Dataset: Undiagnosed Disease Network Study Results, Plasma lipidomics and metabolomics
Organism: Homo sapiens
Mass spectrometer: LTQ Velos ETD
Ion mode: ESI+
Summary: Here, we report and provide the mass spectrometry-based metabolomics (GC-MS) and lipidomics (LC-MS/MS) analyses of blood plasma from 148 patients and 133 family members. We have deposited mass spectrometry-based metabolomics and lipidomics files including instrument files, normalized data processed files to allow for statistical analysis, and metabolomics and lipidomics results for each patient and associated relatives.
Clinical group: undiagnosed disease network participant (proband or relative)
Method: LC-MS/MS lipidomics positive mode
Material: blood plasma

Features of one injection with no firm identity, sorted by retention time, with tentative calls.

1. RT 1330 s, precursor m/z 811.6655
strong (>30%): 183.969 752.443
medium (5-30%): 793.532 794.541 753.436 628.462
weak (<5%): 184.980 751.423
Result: Tentative composition C47H92N2O6P+. This ion alone may not settle the call. Much of the strong signal is not assigned to this ion.

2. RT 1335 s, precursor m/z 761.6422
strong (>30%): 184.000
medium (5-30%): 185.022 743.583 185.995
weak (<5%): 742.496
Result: A weak lead: SM 38:1;O2, C43H87N2O6P, [M+H]+. What was isolated is the M+2 isotope of that ion.

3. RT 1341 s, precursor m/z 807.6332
strong (>30%): 624.569 [C40H75NNaO2+] 748.562 [C42H80NNaO6P+ (loss of C3H9N)]
medium (5-30%): 146.982 [C2H5NaO4P+]
weak (<5%): 584.577 807.637 [C45H89N2NaO6P+ (precursor)] 602.589
Result: A weak lead: SM 40:2;O2, C45H89N2O6P, [M+Na]+.

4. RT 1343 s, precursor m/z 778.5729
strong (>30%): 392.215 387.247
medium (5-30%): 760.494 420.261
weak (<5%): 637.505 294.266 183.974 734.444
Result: The ion is C45H81NO7P+. Class: Glycerophospholipids. This scan alone may not settle the call.

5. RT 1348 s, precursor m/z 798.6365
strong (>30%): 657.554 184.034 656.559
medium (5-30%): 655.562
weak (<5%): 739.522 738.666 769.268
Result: Tentative composition C46H89NO7P+. This scan alone may not settle the call.

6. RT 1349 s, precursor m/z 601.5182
strong (>30%): 601.519 [C39H69O4+ (precursor)]
medium (5-30%): 95.085 [C7H11+] 545.493 [C36H65O3+ (loss of C3H4O)] 109.101 [C8H13+] 263.237 [C18H31O+] 121.101 [C9H13+] 135.117 [C10H15+] 123.117 [C9H15+] 527.483 [C36H63O2+ (loss of C3H6O2)] 97.101 [C7H13+]
Result: Tentative composition C39H69O4+.

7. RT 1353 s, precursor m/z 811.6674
strong (>30%): 183.991 [C7H5O4P+•]
medium (5-30%): 751.511 793.562 752.495
weak (<5%): 627.536 628.511
Result: A weak lead: SM 42:3;O2, C47H91N2O6P, [M+H]+. This scan alone may not settle the call.

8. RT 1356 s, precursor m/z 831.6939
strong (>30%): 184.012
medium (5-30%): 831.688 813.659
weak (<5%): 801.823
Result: Tentative composition C47H96N2O7P+. This scan alone may not settle the call.

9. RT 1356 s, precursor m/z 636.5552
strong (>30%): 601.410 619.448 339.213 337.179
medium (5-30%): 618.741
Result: Tentative composition C39H74NO5+. This scan alone may not settle the call. Much of the strong signal is not assigned to this ion.

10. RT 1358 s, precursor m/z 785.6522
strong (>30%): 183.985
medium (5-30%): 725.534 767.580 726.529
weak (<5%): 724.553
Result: Tentative composition C45H90N2O6P+. Much of the strong signal is not assigned to this ion.

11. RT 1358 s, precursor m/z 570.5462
strong (>30%): 570.548 [C35H72NO4+ (precursor)]
medium (5-30%): 95.085 [C7H11+] 272.297 109.101 [C8H13+] 225.222 [C15H29O+] 135.117 [C10H15+] 121.101 [C9H13+] 123.117 [C9H15+] 254.286 97.101 [C7H13+]
Result: Tentative composition C35H72NO4+. This scan alone may not settle the call.

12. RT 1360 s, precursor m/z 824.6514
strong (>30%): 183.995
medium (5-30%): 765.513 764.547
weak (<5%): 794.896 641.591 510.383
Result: Tentative composition C48H91NO7P+. This scan alone may not settle the call.

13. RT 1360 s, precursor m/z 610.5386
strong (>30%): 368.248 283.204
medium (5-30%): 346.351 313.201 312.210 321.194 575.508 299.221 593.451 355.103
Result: Tentative composition C37H72NO5+. This scan alone may not settle the call.

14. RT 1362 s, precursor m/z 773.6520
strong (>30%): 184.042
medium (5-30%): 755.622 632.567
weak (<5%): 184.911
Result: Tentative composition C44H90N2O6P+. This scan alone may not settle the call.

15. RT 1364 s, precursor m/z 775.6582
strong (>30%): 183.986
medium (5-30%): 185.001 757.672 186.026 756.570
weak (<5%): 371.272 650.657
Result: Tentative composition C44H90N2O6P+. What was isolated is the M+2 isotope of that ion.

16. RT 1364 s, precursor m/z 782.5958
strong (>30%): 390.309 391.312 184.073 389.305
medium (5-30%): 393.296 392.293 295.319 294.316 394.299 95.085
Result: Tentative composition C45H83NO7P+. What was isolated is the M+2 isotope of that ion.

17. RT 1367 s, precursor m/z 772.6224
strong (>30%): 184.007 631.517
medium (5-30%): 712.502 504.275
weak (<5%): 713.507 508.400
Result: Tentative composition C44H87NO7P+. This scan alone may not settle the call.

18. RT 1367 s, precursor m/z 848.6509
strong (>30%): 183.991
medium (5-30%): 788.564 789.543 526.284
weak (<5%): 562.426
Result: Tentative composition C50H91NO7P+. This scan alone may not settle the call.

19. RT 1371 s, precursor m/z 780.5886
strong (>30%): 392.224 [C25H30NO3+] 389.276
medium (5-30%): 762.521
weak (<5%): 639.515 294.290
Result: A weak lead: PE 40:3, C45H84NO8P, [M+H-H2O]+. This scan alone may not settle the call.

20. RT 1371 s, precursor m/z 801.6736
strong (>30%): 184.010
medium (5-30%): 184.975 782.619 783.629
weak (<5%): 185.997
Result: Tentative composition C46H92N2O6P+. What was isolated is the M+2 isotope of that ion.

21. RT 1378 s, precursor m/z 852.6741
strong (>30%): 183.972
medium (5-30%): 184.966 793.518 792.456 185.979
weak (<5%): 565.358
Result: Tentative composition C50H93NO7P+. What was isolated is the M+2 isotope of that ion.

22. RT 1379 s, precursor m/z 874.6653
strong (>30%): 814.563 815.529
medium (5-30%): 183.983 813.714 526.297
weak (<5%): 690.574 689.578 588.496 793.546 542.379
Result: Tentative composition C52H93NO7P+. This scan alone may not settle the call. Much of the strong signal is not assigned to this ion.

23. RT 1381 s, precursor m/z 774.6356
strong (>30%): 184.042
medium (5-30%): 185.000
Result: Tentative composition C44H89NO7P+. This scan alone may not settle the call.

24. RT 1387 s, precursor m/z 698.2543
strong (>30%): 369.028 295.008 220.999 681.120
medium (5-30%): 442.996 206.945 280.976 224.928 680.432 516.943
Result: Likely siloxane background ion. This scan alone may not settle the call.

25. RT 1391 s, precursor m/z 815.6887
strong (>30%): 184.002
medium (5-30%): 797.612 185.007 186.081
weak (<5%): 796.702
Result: Tentative composition C47H94N2O6P+. What was isolated is the M+2 isotope of that ion.

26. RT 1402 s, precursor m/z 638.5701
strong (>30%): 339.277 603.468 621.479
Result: Tentative composition C39H76NO5+. This scan alone may not settle the call. Much of the strong signal is not assigned to this ion.

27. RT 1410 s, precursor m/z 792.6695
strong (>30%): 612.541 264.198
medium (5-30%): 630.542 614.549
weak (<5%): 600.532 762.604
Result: The ion is C48H90NO7+. This scan alone may not settle the call.

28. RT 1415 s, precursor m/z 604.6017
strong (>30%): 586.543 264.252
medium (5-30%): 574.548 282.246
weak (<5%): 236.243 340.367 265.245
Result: Tentative composition C40H78NO2+. Much of the strong signal is not assigned to this ion.

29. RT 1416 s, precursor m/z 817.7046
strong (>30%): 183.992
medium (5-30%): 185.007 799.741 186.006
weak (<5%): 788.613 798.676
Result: A weak lead: SM 42:1;O2, C47H95N2O6P, [M+H]+. What was isolated is the M+2 isotope of that ion.

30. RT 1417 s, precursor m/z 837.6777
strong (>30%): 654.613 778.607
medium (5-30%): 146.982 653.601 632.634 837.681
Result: The ion is C47H95N2NaO6P+.
